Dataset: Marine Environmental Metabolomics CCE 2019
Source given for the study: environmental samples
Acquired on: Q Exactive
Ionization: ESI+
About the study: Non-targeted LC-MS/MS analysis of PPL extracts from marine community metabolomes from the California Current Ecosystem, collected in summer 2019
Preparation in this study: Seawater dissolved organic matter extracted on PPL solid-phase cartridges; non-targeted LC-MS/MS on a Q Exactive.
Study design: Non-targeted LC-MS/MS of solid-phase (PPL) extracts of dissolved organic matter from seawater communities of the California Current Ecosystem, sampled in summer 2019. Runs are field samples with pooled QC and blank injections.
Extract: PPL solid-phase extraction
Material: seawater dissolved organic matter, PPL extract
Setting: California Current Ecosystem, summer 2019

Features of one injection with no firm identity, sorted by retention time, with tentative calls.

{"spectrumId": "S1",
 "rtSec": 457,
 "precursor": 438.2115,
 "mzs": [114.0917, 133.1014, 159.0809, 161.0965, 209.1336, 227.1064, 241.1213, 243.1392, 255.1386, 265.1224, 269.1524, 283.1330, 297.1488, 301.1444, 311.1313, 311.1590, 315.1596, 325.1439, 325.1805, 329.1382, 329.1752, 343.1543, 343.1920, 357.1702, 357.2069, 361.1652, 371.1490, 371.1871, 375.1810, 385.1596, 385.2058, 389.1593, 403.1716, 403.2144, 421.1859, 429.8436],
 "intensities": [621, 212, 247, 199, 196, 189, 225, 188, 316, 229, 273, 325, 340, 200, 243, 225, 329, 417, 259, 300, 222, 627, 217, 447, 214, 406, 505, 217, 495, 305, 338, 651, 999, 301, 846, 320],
 "annotation": ["", "C10H13+", "C11H11O+", "C11H13O+", "C16H17+", "C15H15O2+", "", "C16H19O2+", "C17H19O2+", "", "", "", "C19H21O3+", "C18H21O4+", "", "", "C19H23O4+", "C20H21O4+", "C21H25O3+", "C19H21O5+", "C20H25O4+", "C20H23O5+", "C21H27O4+", "C21H25O5+", "", "C20H25O6+", "C21H23O6+", "", "C21H27O6+", "", "", "C21H25O7+", "", "", "C22H29O8+", ""]}
Call: Ion formula C22H32NO8+; adduct and structure open. (p = 1.00)

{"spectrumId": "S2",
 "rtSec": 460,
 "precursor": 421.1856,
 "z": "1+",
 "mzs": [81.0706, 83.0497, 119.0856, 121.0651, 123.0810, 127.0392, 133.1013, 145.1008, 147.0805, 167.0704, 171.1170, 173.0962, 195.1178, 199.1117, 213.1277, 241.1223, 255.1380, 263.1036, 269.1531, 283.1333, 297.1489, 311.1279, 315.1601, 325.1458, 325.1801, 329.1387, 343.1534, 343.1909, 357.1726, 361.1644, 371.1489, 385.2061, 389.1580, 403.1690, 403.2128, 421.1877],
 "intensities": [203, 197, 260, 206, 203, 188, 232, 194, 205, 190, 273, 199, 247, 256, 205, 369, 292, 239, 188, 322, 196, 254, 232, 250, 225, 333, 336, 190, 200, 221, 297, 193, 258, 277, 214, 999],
 "annotation": ["C6H9+", "C5H7O+", "C9H11+", "C8H9O+", "C8H11O+", "C6H7O3+", "C10H13+", "C11H13+", "C10H11O+", "C9H11O3+", "C13H15+", "", "C15H15+", "C14H15O+", "C15H17O+", "C16H17O2+", "C17H19O2+", "", "", "C18H19O3+", "C19H21O3+", "C19H19O4+", "C19H23O4+", "", "C21H25O3+", "C19H21O5+", "", "C21H27O4+", "", "C20H25O6+", "C21H23O6+", "", "", "", "", "C22H29O8+ precursor"]}
Call: C22H29O8+; most likely C22H28O8 as [M+H]+. No structure assigned. (p = 0.86)

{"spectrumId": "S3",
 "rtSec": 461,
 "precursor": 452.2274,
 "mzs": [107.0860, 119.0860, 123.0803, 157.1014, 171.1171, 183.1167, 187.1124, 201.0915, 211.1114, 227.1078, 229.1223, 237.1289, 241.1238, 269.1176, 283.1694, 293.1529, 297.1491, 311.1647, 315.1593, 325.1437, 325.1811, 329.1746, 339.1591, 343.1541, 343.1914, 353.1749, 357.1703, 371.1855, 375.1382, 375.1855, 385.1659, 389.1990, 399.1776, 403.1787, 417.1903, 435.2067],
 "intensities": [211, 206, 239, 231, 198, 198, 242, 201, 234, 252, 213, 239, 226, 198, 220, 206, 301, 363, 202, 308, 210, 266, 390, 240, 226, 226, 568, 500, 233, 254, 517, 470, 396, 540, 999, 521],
 "annotation": ["C8H11+", "C9H11+", "C8H11O+", "", "C13H15+", "C14H15+", "C13H15O+", "C13H13O2+", "", "C15H15O2+", "C15H17O2+", "C17H17O+", "C16H17O2+", "", "C19H23O2+", "", "", "C20H23O3+", "C19H23O4+", "C20H21O4+", "C21H25O3+", "C20H25O4+", "C21H23O4+", "C20H23O5+", "C21H27O4+", "C22H25O4+", "C21H25O5+", "C22H27O5+", "", "", "C22H25O6+", "", "", "", "", ""]}
Call: C23H34NO8+; most likely C23H30O8 as [M+NH4]+. No structure assigned. (p = 0.96)

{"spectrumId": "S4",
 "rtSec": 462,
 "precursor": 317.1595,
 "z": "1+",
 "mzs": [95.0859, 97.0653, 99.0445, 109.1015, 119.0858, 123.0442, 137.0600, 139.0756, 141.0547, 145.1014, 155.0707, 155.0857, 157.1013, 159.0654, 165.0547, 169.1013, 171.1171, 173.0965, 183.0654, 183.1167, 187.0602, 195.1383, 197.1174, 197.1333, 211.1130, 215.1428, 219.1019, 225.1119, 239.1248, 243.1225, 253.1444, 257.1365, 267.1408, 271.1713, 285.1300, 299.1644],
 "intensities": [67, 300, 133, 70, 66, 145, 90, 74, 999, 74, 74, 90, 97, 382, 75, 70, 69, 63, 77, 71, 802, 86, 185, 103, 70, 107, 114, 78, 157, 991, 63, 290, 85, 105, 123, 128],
 "annotation": ["C7H11+", "C6H9O+", "C5H7O2+", "C8H13+", "C9H11+", "C7H7O2+", "C8H9O2+", "C8H11O2+", "C7H9O3+", "C11H13+", "C8H11O3+", "C12H11+", "", "C7H11O4+", "C9H9O3+", "C13H13+", "C13H15+", "", "C9H11O4+", "C14H15+", "C8H11O5+", "C12H19O2+", "C11H17O3+", "", "", "", "C13H15O3+", "C12H17O4+", "", "", "C14H21O4+", "", "", "", "", ""]}
Call: C15H25O7+; most likely C15H24O7 as [M+H]+. No structure assigned. (p = 0.88)

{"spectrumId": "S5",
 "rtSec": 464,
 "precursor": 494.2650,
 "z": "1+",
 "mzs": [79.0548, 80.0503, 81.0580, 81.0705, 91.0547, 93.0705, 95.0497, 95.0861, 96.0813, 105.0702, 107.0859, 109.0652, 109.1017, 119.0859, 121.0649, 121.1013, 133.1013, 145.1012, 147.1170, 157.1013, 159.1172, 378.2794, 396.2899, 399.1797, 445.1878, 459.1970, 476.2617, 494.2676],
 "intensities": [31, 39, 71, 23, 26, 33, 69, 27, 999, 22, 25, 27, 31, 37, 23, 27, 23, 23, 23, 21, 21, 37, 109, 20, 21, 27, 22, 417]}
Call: Formula candidates: C28H36N3O5+ (score 0.44, explains 89%). Mass differences fit H3PO4 to 396.2899. Small ions: 96.0813 C6H10N+, 95.0497 C6H7O+.

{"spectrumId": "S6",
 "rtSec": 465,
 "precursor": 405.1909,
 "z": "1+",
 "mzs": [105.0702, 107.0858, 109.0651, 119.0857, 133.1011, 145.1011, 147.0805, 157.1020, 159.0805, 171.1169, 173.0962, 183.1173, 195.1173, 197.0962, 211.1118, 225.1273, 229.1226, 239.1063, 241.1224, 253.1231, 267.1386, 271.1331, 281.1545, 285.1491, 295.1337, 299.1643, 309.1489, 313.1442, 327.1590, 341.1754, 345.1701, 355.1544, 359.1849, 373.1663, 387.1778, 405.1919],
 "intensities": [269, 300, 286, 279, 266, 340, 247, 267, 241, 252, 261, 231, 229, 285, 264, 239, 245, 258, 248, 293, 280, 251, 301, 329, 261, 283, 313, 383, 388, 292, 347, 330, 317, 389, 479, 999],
 "annotation": ["C8H9+", "C8H11+", "C7H9O+", "C9H11+", "C10H13+", "C11H13+", "C10H11O+", "", "C11H11O+", "C13H15+", "", "C14H15+", "C15H15+", "C14H13O+", "C15H15O+", "C16H17O+", "C15H17O2+", "", "C16H17O2+", "C17H17O2+", "C18H19O2+", "C17H19O3+", "C19H21O2+", "C18H21O3+", "C19H19O3+", "C19H23O3+", "C20H21O3+", "C19H21O4+", "C20H23O4+", "C21H25O4+", "C20H25O5+", "C21H23O5+", "", "C21H25O6+", "", "C22H29O7+ precursor"]}
Call: Ion formula C22H29O7+; adduct and structure open. (p = 1.00)

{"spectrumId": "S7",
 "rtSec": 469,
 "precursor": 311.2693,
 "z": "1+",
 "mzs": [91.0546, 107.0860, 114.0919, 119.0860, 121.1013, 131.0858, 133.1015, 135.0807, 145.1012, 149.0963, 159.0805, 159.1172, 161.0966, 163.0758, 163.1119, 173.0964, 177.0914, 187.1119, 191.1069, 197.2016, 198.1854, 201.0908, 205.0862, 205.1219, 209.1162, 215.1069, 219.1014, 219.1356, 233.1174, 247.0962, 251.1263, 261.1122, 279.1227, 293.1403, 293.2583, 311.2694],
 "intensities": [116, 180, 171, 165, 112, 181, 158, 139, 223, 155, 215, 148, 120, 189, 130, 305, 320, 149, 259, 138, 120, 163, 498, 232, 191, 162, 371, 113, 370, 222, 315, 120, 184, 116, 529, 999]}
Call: Ion formula C18H35N2O2+; adduct and structure open. A better scan would help confirm this.

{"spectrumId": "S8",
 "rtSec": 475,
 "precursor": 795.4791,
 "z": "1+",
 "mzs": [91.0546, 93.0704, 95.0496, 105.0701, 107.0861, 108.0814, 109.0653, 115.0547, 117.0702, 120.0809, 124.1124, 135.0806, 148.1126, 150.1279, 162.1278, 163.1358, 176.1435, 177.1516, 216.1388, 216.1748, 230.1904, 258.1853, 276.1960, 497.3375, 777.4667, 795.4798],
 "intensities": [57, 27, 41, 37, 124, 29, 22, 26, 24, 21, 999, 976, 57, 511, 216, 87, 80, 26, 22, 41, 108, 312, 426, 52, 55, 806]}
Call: Small ions: 162.1278 C11H16N+, 150.1279 C10H16N+, 148.1126 C10H14N+, 135.0806 C9H11O+, 124.1124 C8H14N+, 107.0861 C8H11+, 91.0546 C7H7+.

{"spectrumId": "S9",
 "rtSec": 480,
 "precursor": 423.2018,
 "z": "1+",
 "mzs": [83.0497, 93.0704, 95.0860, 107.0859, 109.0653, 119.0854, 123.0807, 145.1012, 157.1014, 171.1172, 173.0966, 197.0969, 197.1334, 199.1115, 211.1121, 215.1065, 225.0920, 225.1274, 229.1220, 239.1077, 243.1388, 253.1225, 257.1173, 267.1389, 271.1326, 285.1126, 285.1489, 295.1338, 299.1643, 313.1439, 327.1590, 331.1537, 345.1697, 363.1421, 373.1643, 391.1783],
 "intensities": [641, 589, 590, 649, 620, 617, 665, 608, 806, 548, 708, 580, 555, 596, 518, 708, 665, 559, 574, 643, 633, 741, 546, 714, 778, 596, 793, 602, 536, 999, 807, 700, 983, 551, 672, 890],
 "annotation": ["C5H7O+", "C7H9+", "C7H11+", "C8H11+", "C7H9O+", "C9H11+", "C8H11O+", "C11H13+", "", "C13H15+", "", "C14H13O+", "C15H17+", "C14H15O+", "C15H15O+", "C14H15O2+", "C15H13O2+", "C16H17O+", "", "", "C16H19O2+", "", "C16H17O3+", "", "", "", "C18H21O3+", "C19H19O3+", "C19H23O3+", "C19H21O4+", "C20H23O4+", "", "C20H25O5+", "", "C21H25O6+", ""]}
Call: C22H31O8+; most likely C22H30O8 as [M+H]+. No structure assigned. (p = 0.84)

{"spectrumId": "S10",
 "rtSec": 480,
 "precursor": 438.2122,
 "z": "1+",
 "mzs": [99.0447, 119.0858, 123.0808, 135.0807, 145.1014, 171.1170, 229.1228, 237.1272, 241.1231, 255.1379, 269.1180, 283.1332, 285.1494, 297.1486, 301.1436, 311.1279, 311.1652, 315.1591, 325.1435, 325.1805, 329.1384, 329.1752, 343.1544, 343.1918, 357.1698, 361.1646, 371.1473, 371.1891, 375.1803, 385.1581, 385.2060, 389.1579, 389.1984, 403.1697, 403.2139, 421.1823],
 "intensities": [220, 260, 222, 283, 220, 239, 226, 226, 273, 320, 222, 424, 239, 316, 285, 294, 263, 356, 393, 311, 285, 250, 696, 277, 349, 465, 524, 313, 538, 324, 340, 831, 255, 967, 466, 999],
 "annotation": ["C5H7O2+", "C9H11+", "C8H11O+", "C9H11O+", "C11H13+", "C13H15+", "C15H17O2+", "C17H17O+", "C16H17O2+", "C17H19O2+", "", "", "C18H21O3+", "C19H21O3+", "C18H21O4+", "C19H19O4+", "C20H23O3+", "C19H23O4+", "C20H21O4+", "C21H25O3+", "C19H21O5+", "C20H25O4+", "C20H23O5+", "C21H27O4+", "C21H25O5+", "C20H25O6+", "", "", "C21H27O6+", "", "", "", "", "", "", ""]}
Call: C22H32NO8+; most likely C22H28O8 as [M+NH4]+. No structure assigned. Likely class: Prenol lipids. (p = 0.95)

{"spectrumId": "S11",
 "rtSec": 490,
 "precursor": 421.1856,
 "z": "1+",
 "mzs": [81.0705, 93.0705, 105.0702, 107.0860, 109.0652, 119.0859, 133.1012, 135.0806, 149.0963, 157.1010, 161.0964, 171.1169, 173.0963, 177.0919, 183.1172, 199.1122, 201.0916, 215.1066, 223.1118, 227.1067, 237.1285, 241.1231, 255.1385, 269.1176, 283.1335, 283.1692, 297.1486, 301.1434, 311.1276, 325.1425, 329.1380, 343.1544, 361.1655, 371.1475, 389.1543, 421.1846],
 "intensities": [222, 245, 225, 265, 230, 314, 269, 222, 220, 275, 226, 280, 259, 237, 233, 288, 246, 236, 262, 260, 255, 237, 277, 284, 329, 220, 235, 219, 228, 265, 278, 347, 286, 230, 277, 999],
 "annotation": ["C6H9+", "C7H9+", "C8H9+", "C8H11+", "C7H9O+", "C9H11+", "C10H13+", "C9H11O+", "C10H13O+", "", "C11H13O+", "C13H15+", "", "C11H13O2+", "C14H15+", "C14H15O+", "C13H13O2+", "C14H15O2+", "C16H15O+", "C15H15O2+", "C17H17O+", "C16H17O2+", "C17H19O2+", "C17H17O3+", "C18H19O3+", "C19H23O2+", "C19H21O3+", "C18H21O4+", "C19H19O4+", "", "", "C20H23O5+", "C20H25O6+", "", "", "C22H29O8+ precursor"]}
Call: C22H29O8+; most likely C22H28O8 as [M+H]+. No structure assigned. (p = 0.83)

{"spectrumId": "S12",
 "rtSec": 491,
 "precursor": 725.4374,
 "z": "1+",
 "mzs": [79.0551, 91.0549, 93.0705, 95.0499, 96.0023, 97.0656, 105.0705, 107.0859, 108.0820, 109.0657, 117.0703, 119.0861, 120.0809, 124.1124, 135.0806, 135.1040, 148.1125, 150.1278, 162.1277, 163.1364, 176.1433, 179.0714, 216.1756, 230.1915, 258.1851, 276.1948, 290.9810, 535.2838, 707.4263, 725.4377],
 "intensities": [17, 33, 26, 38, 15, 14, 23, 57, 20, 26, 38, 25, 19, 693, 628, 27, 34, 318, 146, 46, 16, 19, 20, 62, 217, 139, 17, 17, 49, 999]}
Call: Formula candidates: C41H61N2O9+ (score 0.48, explains 95%). Small ions: 162.1277 C11H16N+, 150.1278 C10H16N+, 135.0806 C9H11O+, 124.1124 C8H14N+, 117.0703 C9H9+, 107.0859 C8H11+, 95.0499 C6H7O+.

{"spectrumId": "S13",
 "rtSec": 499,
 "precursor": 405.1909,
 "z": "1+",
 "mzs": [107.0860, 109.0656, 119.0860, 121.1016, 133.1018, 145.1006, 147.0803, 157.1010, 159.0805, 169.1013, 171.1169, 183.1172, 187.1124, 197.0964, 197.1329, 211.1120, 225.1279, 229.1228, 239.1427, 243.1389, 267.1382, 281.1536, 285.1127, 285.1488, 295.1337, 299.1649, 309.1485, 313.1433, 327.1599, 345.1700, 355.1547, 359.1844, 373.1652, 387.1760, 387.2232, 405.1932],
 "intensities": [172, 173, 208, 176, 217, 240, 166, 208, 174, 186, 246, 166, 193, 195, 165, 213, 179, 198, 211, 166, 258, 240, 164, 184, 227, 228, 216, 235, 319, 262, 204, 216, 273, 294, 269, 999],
 "annotation": ["C8H11+", "C7H9O+", "C9H11+", "C9H13+", "C10H13+", "", "C10H11O+", "", "C11H11O+", "C13H13+", "C13H15+", "C14H15+", "C13H15O+", "C14H13O+", "C15H17+", "C15H15O+", "C16H17O+", "C15H17O2+", "", "C16H19O2+", "C18H19O2+", "C19H21O2+", "C17H17O4+", "C18H21O3+", "C19H19O3+", "C19H23O3+", "C20H21O3+", "C19H21O4+", "C20H23O4+", "C20H25O5+", "C21H23O5+", "", "C21H25O6+", "", "", "C22H29O7+ precursor"]}
Call: C22H29O7+; most likely C22H28O7 as [M+H]+. No structure assigned. (p = 0.85)

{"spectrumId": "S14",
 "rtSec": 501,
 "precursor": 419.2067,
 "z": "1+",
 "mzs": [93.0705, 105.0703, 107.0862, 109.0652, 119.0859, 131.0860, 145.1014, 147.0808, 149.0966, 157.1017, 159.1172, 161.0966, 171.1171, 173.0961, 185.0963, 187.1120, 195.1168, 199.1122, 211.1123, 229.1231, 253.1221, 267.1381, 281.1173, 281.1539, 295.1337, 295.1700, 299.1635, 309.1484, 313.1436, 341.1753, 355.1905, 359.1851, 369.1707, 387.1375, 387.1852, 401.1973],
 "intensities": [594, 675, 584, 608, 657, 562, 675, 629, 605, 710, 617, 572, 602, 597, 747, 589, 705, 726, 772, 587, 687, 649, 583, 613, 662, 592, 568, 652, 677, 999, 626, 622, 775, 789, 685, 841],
 "annotation": ["C7H9+", "C8H9+", "C8H11+", "C7H9O+", "C9H11+", "C10H11+", "C11H13+", "C10H11O+", "C10H13O+", "", "C12H15+", "C11H13O+", "C13H15+", "", "C13H13O+", "C13H15O+", "C15H15+", "C14H15O+", "C15H15O+", "C15H17O2+", "C17H17O2+", "C18H19O2+", "", "C19H21O2+", "", "C20H23O2+", "", "C20H21O3+", "C19H21O4+", "C21H25O4+", "C22H27O4+", "C21H27O5+", "C22H25O5+", "", "", "C23H29O6+"]}
Call: Ion formula probably C23H31O7+. (p = 0.88)

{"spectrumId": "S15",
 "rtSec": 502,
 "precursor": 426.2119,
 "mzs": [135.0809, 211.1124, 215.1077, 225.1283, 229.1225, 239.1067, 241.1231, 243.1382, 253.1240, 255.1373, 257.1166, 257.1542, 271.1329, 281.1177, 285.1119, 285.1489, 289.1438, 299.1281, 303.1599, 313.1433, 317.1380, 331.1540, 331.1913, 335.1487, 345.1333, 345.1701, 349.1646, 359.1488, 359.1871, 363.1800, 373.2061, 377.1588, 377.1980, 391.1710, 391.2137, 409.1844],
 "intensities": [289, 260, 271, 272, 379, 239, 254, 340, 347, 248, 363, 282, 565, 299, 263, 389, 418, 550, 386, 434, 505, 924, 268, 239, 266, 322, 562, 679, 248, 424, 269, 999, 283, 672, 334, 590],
 "annotation": ["C9H11O+", "C15H15O+", "C14H15O2+", "C16H17O+", "C15H17O2+", "", "", "C16H19O2+", "", "", "", "C17H21O2+", "", "C18H17O3+", "", "C18H21O3+", "C17H21O4+", "C18H19O4+", "C18H23O4+", "C19H21O4+", "", "C19H23O5+", "C20H27O4+", "C18H23O6+", "C19H21O6+", "C20H25O5+", "C19H25O6+", "C20H23O6+", "", "C20H27O6+", "", "", "", "", "", ""]}
Call: C21H32NO8+; most likely C21H28O8 as [M+NH4]+. No structure assigned. (p = 0.97)

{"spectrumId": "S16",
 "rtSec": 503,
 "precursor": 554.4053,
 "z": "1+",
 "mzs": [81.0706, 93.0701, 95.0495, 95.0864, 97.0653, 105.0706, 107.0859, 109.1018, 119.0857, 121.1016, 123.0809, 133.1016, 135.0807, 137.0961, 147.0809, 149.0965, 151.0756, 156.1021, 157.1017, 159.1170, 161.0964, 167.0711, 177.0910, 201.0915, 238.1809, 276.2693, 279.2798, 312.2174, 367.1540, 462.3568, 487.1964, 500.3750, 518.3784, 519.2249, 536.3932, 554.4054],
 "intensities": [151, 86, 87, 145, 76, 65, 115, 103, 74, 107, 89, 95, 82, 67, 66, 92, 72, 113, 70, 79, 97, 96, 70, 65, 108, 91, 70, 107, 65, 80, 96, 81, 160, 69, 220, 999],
 "annotation": ["C6H9+", "C7H9+", "C6H7O+", "C7H11+", "C6H9O+", "C8H9+", "C8H11+", "C8H13+", "C9H11+", "C9H13+", "C8H11O+", "C10H13+", "C9H11O+", "C9H13O+", "C10H11O+", "C10H13O+", "C9H11O2+", "C8H14NO2+", "", "C12H15+", "C11H13O+", "C9H11O3+", "C11H13O2+", "C13H13O2+", "C14H24NO2+", "C19H34N+", "", "C17H30NO4+", "", "", "", "C31H50NO4+", "", "", "", "C31H56NO7+ precursor"]}
Call: Ion formula C31H56NO7+; adduct and structure open. (p = 0.91)
